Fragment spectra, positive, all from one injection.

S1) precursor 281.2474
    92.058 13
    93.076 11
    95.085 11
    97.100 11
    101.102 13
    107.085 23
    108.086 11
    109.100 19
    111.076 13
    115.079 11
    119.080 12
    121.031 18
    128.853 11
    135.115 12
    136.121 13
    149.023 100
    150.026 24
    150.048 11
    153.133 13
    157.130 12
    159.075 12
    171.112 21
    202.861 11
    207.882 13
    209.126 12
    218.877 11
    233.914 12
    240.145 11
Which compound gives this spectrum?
Low-mass fragments fit 97.100 C7H13+. tR 883 s.

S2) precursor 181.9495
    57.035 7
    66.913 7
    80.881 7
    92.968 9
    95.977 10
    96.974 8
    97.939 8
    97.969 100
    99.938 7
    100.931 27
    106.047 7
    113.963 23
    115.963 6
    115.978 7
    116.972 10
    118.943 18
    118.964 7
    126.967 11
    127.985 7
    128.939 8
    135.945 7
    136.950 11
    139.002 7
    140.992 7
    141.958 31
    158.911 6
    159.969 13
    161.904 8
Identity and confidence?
Reads as inorganic or metal-containing ion. (p = 0.80). tR 760 s.

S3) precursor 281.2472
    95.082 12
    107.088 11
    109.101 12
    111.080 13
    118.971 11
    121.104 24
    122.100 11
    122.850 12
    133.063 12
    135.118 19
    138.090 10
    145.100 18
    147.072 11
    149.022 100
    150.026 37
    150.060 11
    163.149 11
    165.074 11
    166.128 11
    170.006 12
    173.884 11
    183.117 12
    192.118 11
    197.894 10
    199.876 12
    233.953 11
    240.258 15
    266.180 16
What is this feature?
Tentative composition C18H33O2+. A better scan would help confirm this. Much of the strong signal is not assigned to this ion. tR 644 s.

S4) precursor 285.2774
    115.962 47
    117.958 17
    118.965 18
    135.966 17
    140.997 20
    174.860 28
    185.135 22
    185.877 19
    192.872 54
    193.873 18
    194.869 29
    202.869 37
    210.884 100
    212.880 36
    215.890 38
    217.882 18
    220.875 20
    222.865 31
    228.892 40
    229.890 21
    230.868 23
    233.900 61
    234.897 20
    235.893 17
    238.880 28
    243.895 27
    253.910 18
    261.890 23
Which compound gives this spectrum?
Reads as inorganic or metal-containing ion. (p = 0.80). tR 920 s.

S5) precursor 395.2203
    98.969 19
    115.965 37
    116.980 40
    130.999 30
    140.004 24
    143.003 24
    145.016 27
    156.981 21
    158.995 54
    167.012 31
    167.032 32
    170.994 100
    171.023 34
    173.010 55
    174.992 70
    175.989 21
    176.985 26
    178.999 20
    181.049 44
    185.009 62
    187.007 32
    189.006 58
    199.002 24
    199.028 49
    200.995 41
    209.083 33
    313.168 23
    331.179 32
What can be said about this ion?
Candidate ion formulas, none certain: C17H35N2O6S+, score 0.13. tR 915 s.

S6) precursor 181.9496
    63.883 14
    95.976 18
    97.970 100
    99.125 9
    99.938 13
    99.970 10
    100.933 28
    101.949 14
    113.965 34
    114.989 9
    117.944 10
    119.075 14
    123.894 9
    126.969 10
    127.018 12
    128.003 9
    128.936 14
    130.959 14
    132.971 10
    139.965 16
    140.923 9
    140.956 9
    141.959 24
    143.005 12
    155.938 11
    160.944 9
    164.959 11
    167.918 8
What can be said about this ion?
Reads as inorganic or metal-containing ion. A better scan would help confirm this. (p = 0.76). tR 724 s.

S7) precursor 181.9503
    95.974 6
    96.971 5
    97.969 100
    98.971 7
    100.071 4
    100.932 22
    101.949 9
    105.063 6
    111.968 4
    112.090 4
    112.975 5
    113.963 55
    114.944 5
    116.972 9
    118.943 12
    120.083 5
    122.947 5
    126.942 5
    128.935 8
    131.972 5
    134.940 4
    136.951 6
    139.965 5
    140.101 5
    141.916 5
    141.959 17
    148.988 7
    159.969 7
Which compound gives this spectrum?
Reads as inorganic or metal-containing ion. (p = 0.80). tR 270 s.

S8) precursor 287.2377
    95.083 11
    107.085 14 C8H11+
    109.101 17 C8H13+
    115.055 12 C9H7+
    119.085 12 C9H11+
    123.082 15 C8H11O+
    123.116 12 C9H15+
    133.102 19 C10H13+
    135.117 14 C10H15+
    143.087 17 C11H11+
    147.116 20 C11H15+
    155.087 12 C12H11+
    157.100 13 C12H13+
    159.113 12
    161.100 14
    161.132 22 C12H17+
    163.110 19 C11H15O+
    171.114 13
    173.132 13 C13H17+
    183.120 17
    185.133 16 C14H17+
    197.132 18
    201.058 12
    201.127 13 C14H17O+
    233.896 13
    269.227 15 C20H29+
    285.222 47
    287.236 100 C20H31O+ (precursor)
What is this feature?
Tentative composition C20H31O+. (p = 0.88). tR 657 s.

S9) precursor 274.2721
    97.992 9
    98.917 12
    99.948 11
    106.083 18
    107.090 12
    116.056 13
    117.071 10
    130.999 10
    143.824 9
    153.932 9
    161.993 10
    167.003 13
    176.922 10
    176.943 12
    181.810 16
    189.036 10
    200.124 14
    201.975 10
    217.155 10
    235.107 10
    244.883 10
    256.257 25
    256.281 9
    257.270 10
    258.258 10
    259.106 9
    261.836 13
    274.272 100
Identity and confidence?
Tentative composition C16H36NO2+. A better scan would help confirm this. Much of the strong signal is not assigned to this ion. tR 357 s.

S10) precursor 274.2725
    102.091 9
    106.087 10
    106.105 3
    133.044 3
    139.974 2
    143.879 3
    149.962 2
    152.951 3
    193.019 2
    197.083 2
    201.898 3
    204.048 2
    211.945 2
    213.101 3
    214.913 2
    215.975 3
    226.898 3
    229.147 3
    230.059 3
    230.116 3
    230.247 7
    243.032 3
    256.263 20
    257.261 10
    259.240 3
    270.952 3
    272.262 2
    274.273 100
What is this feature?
Tentative composition C16H36NO2+. tR 598 s.

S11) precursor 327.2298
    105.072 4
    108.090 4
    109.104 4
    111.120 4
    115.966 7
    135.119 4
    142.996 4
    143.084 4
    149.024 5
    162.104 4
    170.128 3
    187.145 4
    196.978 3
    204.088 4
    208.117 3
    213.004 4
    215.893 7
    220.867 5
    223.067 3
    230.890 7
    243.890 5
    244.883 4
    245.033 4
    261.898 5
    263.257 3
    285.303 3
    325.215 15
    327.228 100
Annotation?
Tentative composition C20H32NaO2+. Another ion of the same compound would help confirm this. tR 638 s.

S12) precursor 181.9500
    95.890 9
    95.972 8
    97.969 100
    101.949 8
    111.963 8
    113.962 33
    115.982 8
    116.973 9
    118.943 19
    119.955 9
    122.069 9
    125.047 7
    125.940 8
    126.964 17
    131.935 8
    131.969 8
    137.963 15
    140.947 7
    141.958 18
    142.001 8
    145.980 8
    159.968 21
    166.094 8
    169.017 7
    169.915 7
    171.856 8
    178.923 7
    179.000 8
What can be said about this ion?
Reads as inorganic or metal-containing ion. A better scan would help confirm this. (p = 0.78). tR 493 s.

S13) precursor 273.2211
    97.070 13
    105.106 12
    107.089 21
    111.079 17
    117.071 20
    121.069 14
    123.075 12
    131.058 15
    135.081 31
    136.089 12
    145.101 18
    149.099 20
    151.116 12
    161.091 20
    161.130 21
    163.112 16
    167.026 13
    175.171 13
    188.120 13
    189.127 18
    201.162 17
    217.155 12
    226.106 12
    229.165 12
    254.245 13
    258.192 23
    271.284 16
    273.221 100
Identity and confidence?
Tentative composition C19H29O+. Much of the strong signal is not assigned to this ion. tR 903 s.

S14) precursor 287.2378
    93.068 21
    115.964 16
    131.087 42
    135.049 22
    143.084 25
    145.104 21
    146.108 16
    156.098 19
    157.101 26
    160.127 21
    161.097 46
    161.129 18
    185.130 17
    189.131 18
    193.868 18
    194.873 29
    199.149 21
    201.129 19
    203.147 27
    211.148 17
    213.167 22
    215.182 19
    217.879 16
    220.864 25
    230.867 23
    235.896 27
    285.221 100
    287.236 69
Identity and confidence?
Tentative composition C20H31O+. Much of the strong signal is not assigned to this ion. tR 895 s.

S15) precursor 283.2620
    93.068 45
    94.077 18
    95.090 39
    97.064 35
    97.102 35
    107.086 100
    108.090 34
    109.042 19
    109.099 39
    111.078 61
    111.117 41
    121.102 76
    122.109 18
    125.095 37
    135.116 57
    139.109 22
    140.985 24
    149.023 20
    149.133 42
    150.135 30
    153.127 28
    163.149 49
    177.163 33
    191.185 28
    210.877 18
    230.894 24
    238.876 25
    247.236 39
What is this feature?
Ion formula C18H35O2+; adduct and structure open. Much of the strong signal is not assigned to this ion. tR 160 s.

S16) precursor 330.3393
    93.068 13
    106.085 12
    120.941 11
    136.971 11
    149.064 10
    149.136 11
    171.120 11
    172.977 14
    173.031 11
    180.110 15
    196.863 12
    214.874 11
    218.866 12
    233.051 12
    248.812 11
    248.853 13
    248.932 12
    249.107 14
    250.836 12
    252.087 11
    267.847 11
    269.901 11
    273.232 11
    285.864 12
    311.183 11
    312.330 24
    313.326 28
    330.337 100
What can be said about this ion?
Tentative composition C20H44NO2+. The call may need more than this one scan. Much of the strong signal is not assigned to this ion. tR 857 s.

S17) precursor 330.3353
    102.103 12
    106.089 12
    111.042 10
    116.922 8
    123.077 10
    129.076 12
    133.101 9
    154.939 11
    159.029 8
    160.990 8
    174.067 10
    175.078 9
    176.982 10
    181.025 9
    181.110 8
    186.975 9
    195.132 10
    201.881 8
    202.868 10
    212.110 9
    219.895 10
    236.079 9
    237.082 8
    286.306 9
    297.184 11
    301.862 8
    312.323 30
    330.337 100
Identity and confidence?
Neutral losses: H2O to 312.323. Low-mass fragments fit 102.103 C4H12N3+. tR 617 s.

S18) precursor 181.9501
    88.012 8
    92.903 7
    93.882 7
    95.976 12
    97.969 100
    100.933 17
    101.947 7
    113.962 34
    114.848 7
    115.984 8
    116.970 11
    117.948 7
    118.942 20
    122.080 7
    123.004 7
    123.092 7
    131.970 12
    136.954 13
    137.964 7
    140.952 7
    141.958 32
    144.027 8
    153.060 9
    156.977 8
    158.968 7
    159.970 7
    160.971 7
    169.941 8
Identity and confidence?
Reads as inorganic or metal-containing ion. (p = 0.80). tR 983 s.

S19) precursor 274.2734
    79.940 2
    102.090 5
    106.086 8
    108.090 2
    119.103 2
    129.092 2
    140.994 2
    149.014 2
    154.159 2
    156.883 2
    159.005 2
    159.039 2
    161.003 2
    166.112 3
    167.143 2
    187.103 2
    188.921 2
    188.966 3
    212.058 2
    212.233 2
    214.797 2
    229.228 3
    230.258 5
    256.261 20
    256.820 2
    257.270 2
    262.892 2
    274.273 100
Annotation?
Tentative composition C16H36NO2+. tR 837 s.

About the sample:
Source: Homo sapiens
Instrument: maXis
Study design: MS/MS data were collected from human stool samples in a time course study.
Method: maXis instrument, MS/MS
Material: stool
Dataset: Human Stool Study from Human Stool
